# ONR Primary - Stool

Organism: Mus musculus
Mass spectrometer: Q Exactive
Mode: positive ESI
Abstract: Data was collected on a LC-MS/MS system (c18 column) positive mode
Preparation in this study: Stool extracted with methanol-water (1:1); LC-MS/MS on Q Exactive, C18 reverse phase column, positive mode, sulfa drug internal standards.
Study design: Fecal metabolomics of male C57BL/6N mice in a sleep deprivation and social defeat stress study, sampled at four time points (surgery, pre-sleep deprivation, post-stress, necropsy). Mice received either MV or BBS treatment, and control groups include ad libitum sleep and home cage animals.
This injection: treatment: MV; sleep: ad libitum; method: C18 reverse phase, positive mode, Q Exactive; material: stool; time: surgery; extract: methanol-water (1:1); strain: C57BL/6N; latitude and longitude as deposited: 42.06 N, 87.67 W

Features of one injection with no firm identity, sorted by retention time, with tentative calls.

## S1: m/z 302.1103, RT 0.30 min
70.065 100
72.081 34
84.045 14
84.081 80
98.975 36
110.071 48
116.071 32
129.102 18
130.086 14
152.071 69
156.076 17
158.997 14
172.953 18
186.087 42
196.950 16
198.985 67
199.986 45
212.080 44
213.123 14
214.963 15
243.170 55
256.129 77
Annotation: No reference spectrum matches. No confident formula. Small ions: 156.076 C6H10N3O2+, 152.071 C8H10NO2+, 130.086 C6H12NO2+, 129.102 C6H13N2O+, 116.071 C5H10NO2+, 110.071 C5H8N3+, 84.081 C5H10N+, 84.045 C4H6NO+, 72.081 C4H10N+, 70.065 C4H8N+. Commonly read as 110.071 (histidine immonium), 84.081 (lysine or pipecolate immonium), 70.065 (proline immonium), though other structures fit.

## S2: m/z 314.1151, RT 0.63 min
70.065 17 C4H8N+
72.081 8 C4H10N+
74.060 6 C3H8NO+
86.096 4 C5H12N+
92.071 53 C3H10NO2+
110.071 7
116.071 5 C5H10NO2+
125.015 19 C7H6Cl+
138.995 5 C7H4ClO+
150.180 4
151.031 24 C9H8Cl+
177.047 23 C11H10Cl+
195.057 39 C11H12ClO+
205.040 5
213.124 7
272.796 4
278.038 5
296.104 9 C15H19ClNO3+
298.030 4
314.114 100 C15H21ClNO4+ (precursor)
Annotation: Tentative composition C15H21ClNO4+. Confidence 0.75.

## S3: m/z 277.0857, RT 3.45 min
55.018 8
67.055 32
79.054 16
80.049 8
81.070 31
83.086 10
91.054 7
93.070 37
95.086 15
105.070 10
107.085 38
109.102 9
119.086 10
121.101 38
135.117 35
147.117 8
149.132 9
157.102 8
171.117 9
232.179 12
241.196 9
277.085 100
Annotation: Composition C18H13O3+; not identified further. Another ion of the same compound would help confirm this.

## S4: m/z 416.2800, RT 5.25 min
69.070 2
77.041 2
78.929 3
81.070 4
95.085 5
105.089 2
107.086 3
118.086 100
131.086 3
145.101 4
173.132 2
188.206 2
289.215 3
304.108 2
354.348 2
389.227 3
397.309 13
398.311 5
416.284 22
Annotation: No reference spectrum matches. Formula candidates: C25H38NO4+ 0.47. Small ions: 118.086 C5H12NO2+, 95.085 C7H11+.

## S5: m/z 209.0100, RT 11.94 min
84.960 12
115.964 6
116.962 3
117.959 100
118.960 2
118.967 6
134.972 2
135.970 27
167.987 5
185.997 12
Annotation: Likely inorganic or metal-containing ion. Confidence 0.80.
